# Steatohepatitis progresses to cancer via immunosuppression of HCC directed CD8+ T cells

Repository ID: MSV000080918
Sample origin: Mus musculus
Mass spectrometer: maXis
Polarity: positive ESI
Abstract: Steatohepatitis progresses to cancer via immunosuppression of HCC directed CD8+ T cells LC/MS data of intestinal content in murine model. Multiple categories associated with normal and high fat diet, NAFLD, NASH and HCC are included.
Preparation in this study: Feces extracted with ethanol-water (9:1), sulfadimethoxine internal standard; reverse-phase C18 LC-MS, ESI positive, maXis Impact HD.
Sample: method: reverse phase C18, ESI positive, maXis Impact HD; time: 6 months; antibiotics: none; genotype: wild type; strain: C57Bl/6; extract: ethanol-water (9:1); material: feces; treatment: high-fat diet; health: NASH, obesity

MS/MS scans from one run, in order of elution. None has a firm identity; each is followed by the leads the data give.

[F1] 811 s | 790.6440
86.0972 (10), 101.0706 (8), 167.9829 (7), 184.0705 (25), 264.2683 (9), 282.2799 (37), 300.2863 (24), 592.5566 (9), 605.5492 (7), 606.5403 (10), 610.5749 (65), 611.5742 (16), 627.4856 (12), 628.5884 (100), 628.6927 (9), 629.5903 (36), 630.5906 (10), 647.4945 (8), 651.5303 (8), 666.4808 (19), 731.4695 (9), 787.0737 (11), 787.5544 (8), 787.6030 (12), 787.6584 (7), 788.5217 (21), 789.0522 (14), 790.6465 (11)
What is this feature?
A weak lead: HexCer 38:0;O4, C44H87NO10, [M+H]+.
Assigned peaks: 790.6465 precursor; 628.5884 C38H78NO5+; 611.5742 C42H75O2+; 610.5749 C38H76NO4+; 300.2863 C18H38NO2+; 282.2799 C18H36NO+; 264.2683 C18H34N+; 86.0972 C5H12N+

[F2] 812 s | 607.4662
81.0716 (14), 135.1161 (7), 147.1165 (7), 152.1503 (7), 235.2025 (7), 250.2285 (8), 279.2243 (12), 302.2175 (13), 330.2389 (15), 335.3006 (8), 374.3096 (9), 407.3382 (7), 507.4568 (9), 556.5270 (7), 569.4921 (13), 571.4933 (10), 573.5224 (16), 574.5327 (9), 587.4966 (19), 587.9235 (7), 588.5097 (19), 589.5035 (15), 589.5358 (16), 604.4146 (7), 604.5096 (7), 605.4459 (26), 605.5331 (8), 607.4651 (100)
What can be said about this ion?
Neutral losses: HCl to 571.4933. Low-mass fragments fit 147.1165 C11H15+.

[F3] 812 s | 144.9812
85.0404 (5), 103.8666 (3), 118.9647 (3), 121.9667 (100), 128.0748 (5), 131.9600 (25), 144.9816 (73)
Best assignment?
Ion formula probably C5H2N2NaS+. This scan alone may not settle the call. Much of the strong signal is not assigned to this ion.

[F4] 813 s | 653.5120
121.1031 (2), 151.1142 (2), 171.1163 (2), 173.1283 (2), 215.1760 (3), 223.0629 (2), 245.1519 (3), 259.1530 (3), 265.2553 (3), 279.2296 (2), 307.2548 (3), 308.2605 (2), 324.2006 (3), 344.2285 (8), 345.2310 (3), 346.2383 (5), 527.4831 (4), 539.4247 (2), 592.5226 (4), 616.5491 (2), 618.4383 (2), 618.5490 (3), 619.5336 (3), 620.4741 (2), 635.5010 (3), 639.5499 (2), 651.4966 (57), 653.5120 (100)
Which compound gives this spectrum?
Ion formula probably C40H70NaO5+. Another ion of the same compound would help confirm this.

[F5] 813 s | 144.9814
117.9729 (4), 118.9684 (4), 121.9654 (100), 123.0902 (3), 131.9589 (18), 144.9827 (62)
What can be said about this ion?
Reads as inorganic or metal-containing ion.

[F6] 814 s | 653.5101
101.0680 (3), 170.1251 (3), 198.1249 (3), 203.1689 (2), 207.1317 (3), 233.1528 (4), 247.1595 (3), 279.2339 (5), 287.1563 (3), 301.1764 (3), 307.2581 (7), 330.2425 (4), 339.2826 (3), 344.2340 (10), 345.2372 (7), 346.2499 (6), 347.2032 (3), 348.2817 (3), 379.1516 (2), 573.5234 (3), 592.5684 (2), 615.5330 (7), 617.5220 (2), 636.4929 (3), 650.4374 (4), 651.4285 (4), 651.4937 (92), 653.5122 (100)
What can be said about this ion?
Ion formula probably C40H70NaO5+. Another ion of the same compound would help confirm this.

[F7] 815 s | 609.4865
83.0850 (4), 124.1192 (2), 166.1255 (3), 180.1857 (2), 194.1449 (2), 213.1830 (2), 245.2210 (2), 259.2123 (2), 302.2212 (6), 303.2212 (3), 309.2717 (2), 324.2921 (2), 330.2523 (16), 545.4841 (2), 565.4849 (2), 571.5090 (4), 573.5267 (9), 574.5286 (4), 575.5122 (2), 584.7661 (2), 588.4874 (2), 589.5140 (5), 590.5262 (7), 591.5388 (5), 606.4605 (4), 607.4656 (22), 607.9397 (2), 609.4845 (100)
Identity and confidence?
Ion formula probably C40H65O4+. This scan alone may not settle the call.

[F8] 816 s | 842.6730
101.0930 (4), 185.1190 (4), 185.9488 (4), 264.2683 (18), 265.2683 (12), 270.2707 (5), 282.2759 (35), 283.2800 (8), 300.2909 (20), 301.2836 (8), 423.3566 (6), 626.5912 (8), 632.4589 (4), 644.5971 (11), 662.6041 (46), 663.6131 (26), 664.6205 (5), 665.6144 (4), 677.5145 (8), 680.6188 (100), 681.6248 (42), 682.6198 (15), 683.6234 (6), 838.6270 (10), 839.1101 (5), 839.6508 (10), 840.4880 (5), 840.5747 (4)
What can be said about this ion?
Likely the lipid HexCer 42:2;O4 (C48H91NO10, [M+H]+).
Assigned peaks: 680.6188 C42H82NO5+; 677.5145 C37H73O10+; 664.6205 C42H82NO4+; 662.6041 C42H80NO4+; 644.5971 C42H78NO3+; 300.2909 C18H38NO2+; 282.2759 C18H36NO+; 264.2683 C18H34N+

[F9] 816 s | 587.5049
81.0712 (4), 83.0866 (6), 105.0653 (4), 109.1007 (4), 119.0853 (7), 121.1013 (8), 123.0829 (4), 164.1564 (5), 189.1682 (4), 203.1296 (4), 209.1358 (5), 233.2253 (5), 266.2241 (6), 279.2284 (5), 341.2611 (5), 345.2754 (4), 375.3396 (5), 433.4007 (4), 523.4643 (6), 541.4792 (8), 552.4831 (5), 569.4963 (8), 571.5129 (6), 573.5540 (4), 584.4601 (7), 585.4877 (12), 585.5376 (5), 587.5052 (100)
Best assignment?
Ion formula probably C38H67O4+. This scan alone may not settle the call.

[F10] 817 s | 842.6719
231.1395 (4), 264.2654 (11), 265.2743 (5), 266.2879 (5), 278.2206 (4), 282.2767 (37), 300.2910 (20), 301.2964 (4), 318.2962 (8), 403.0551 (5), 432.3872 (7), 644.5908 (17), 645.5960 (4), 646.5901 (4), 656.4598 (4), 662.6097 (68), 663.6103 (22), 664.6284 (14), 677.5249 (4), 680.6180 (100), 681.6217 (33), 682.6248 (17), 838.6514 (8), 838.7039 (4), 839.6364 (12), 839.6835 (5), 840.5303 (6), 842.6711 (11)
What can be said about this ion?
Likely the lipid HexCer 42:2;O4 (C48H91NO10, [M+H]+).
Assigned peaks: 842.6711 precursor; 680.6180 C42H82NO5+; 662.6097 C42H80NO4+; 644.5908 C42H78NO3+; 300.2910 C18H38NO2+; 282.2767 C18H36NO+; 264.2654 C18H34N+

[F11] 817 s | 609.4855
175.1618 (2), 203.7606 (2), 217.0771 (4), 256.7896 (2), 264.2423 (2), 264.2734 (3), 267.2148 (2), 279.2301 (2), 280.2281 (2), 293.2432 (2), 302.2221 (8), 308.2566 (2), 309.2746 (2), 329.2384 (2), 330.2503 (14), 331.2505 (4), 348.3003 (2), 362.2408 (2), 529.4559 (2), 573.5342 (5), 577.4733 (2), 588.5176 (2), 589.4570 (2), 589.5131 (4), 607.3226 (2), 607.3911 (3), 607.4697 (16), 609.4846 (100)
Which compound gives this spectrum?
Ion formula probably C40H65O4+. This scan alone may not settle the call.

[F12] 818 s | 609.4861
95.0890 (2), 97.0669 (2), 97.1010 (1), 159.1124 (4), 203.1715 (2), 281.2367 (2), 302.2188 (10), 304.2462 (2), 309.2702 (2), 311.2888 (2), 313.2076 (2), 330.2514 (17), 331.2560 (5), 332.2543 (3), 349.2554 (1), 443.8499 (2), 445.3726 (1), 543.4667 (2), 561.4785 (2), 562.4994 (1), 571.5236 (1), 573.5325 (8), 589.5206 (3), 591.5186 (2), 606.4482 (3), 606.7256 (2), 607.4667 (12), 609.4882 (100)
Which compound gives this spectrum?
Ion formula probably C40H65O4+. This scan alone may not settle the call.

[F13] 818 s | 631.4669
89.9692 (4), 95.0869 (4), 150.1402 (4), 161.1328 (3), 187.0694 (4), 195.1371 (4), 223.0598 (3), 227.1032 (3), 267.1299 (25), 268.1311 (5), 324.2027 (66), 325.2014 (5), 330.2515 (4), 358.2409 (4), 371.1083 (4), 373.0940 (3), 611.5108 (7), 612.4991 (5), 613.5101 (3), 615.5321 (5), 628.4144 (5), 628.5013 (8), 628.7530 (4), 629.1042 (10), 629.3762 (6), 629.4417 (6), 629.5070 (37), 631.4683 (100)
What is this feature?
Ion formula probably C40H64NaO4+. Another ion of the same compound would help confirm this.

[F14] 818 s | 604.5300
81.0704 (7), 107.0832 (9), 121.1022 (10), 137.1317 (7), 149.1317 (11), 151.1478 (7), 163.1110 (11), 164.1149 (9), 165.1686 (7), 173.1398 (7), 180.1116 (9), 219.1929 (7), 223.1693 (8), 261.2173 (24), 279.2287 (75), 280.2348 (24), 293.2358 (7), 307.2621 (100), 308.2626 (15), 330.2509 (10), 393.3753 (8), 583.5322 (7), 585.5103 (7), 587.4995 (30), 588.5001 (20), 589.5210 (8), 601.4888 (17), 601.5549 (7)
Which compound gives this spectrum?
Ion formula probably C38H70NO4+.
Assigned peaks: 588.5001 C37H66NO4+ loss of CH4; 587.4995 C38H67O4+ loss of NH3; 307.2621 C20H35O2+; 279.2287 C18H31O2+; 223.1693 C14H23O2+; 219.1929 C12H27O3+; 163.1110 C11H15O+; 151.1478 C11H19+; 149.1317 C11H17+; 137.1317 C10H17+; 121.1022 C9H13+; 81.0704 C6H9+

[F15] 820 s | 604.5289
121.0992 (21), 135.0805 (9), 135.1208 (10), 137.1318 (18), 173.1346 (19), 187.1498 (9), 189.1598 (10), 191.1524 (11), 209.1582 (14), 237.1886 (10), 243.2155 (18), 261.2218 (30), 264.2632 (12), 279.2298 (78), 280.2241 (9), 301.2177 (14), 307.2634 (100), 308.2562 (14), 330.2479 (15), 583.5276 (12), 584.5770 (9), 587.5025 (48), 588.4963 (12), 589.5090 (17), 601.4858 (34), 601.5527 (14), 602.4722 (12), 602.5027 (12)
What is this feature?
Ion formula probably C38H70NO4+.
Assigned peaks: 588.4963 C37H66NO4+ loss of CH4; 587.5025 C38H67O4+ loss of NH3; 308.2562 C19H34NO2+; 307.2634 C20H35O2+; 301.2177 C20H29O2+; 280.2241 C17H30NO2+; 279.2298 C18H31O2+; 261.2218 C18H29O+; 137.1318 C10H17+; 135.0805 C9H11O+
Chance of each structure for C38H66O4 [M+NH4]+: CCCCCC=CCC=CCCCCCCCC(=O)OCCOC(=O)CCCCCCCC=CCC=CCCCCC, p=7%; CCC=CCC=CCC=CCC=CCCCCCCCCC(=O)OC(CCCCCCCC)CCCCCCC(=O)O, p=7%; CCC=CCC=CCC=CCC=CCCCCCCCCCCCCC(=O)OC(CCCCC)CCCCCC(=O)O, p=5%; not listed, p=81%
